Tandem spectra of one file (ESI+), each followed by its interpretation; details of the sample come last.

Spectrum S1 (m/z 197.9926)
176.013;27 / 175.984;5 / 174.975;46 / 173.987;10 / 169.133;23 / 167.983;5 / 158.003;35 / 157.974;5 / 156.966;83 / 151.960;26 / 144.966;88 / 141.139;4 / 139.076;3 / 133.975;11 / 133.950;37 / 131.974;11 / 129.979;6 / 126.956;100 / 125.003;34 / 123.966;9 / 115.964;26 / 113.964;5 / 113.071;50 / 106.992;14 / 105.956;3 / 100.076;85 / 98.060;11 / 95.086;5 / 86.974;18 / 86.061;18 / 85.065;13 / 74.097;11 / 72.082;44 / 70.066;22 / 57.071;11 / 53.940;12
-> Reads as inorganic or metal-containing ion. (p = 0.80). RT = 2.7 min

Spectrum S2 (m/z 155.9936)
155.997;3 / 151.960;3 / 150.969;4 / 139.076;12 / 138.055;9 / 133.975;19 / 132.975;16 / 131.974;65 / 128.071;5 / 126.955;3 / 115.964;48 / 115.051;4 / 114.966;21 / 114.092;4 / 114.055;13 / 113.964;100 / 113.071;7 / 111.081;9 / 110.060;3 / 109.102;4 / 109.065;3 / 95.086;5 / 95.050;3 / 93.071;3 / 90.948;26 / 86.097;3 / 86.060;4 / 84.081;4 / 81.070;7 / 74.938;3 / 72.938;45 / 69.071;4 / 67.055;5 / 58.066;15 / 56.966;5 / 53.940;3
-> Unassigned. RT = 2.7 min

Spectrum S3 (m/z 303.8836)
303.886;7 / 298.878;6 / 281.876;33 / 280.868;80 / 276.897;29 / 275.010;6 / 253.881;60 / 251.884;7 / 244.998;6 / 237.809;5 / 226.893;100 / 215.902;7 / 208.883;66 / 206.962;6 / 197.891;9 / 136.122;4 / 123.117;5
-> Reads as inorganic or metal-containing ion. (p = 0.80). RT = 2.8 min

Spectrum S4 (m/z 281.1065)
281.107;100 C12H17N4O2S+ precursor / 260.034;2 / 258.005;3 / 239.996;6 / 234.990;3 / 222.056;3 / 216.977;4 / 192.925;3 / 176.148;3 / 165.079;3 / 123.079;36 C6H9N3+• / 122.071;19 C6H8N3+
-> Tentative composition C12H17N4O2S+. (p = 0.58). RT = 2.8 min.
Chance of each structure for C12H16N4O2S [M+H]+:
Cc1ncc(Cn2c(C)c(CCO)sc2=O)c(N)n1 (0.44)
none of these (0.56)

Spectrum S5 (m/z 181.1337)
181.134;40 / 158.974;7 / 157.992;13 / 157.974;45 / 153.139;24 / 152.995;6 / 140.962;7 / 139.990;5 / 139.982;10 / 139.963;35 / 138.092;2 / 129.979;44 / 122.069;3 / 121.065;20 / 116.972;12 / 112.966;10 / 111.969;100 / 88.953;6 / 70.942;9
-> Tentative composition C10H17N2O+. Much of the strong signal is not assigned to this ion. RT = 2.8 min

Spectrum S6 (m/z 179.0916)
169.977;2 / 162.066;3 / 155.975;22 / 146.961;6 / 136.075;2 / 128.951;10 / 121.065;30 / 119.049;2 / 113.964;7 / 89.060;15 C4H9O2+ / 73.029;100 C3H5O2+ / 56.965;6
-> Tentative composition C7H15O5+. (p = 0.63). RT = 2.9 min.
Chance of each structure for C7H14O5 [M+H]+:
2-[2-(2-hydroxyethoxy)ethoxy]ethyl formate, O=COCCOCCOCCO (0.40)
none of these (0.60)

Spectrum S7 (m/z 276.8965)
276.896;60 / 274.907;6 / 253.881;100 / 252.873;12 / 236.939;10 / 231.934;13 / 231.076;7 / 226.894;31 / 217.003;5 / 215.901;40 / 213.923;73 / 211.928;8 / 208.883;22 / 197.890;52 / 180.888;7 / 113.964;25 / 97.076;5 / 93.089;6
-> Reads as inorganic or metal-containing ion. (p = 0.80). RT = 2.9 min

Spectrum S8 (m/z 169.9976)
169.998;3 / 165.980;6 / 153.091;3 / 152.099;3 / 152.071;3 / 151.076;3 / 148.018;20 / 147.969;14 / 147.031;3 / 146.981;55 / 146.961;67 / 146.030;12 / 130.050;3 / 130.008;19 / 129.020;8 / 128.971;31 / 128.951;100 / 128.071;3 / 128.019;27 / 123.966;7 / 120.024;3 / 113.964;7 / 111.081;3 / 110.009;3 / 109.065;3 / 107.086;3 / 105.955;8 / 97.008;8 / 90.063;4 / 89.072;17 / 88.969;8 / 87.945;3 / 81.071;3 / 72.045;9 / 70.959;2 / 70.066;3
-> No confident match or formula. RT = 2.9 min

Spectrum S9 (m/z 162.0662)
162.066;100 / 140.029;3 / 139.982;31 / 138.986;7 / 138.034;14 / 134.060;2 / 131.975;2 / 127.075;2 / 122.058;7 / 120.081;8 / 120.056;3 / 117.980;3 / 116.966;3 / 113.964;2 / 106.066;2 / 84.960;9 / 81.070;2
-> Tentative composition C8H8N3O+. The call may need more than this one scan. RT = 2.9 min

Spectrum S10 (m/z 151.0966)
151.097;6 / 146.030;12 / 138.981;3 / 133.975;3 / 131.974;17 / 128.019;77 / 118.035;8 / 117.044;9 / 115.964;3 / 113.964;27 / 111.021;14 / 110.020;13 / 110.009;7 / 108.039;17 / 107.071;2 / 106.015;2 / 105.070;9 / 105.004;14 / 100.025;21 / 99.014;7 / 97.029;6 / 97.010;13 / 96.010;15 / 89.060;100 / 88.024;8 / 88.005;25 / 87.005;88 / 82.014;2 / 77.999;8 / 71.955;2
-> Composition C6H15O4+; not identified further. Possibly formed in the source. Much of the strong signal is not assigned to this ion. RT = 2.9 min

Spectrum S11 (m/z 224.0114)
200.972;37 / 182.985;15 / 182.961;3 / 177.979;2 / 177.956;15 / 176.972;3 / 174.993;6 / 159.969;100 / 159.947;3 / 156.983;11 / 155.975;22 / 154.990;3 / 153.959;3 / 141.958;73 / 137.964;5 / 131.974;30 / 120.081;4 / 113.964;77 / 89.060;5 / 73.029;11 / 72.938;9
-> Reads as inorganic or metal-containing ion. (p = 0.80). RT = 3.0 min

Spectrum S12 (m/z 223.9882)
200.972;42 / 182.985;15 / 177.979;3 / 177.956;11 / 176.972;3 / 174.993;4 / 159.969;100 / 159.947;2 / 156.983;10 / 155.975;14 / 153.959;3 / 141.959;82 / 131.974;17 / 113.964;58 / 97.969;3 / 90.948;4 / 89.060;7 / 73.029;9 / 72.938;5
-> Reads as inorganic or metal-containing ion. (p = 0.80). RT = 3.0 min

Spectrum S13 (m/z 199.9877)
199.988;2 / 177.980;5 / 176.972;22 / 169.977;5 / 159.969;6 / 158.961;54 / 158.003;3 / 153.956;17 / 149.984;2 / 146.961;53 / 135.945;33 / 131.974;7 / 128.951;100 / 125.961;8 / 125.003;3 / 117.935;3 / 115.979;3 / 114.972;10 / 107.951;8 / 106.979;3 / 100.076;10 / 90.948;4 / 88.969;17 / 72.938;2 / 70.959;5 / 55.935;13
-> Reads as inorganic or metal-containing ion. (p = 0.80). RT = 3.0 min

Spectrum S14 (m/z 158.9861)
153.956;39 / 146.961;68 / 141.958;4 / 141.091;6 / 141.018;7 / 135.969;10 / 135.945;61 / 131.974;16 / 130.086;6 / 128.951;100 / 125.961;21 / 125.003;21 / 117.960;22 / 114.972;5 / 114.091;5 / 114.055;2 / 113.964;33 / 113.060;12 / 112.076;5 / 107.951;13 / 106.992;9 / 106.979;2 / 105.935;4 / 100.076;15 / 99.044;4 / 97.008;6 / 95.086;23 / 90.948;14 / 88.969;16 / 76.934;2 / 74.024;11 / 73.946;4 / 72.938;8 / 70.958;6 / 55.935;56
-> Reads as inorganic or metal-containing ion. (p = 0.80). RT = 3.0 min

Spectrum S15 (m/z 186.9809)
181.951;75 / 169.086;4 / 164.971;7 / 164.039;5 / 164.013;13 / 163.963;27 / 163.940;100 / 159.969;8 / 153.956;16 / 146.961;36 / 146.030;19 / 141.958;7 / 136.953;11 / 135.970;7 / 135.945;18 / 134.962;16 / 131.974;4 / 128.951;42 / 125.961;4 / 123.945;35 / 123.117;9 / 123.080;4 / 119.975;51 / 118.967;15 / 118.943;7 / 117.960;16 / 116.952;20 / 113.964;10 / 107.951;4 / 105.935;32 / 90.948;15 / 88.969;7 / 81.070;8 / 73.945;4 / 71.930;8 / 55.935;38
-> Reads as inorganic or metal-containing ion. (p = 0.80). RT = 3.0 min

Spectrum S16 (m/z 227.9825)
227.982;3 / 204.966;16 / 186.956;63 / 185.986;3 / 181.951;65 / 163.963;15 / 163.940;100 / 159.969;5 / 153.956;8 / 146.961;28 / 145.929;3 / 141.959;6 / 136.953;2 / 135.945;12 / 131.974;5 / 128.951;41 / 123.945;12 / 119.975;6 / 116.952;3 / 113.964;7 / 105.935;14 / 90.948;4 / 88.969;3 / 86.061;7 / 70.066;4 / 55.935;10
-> Reads as inorganic or metal-containing ion. (p = 0.80). RT = 3.0 min

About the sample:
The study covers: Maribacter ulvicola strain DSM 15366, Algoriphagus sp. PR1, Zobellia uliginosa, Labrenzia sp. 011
Extract: SPE with methanol steps (20, 50, 100%)
Medium: marine broth
Study: SPE extracts of four marine bacteria cultured in marine broth
Keywords: Marine bacteria
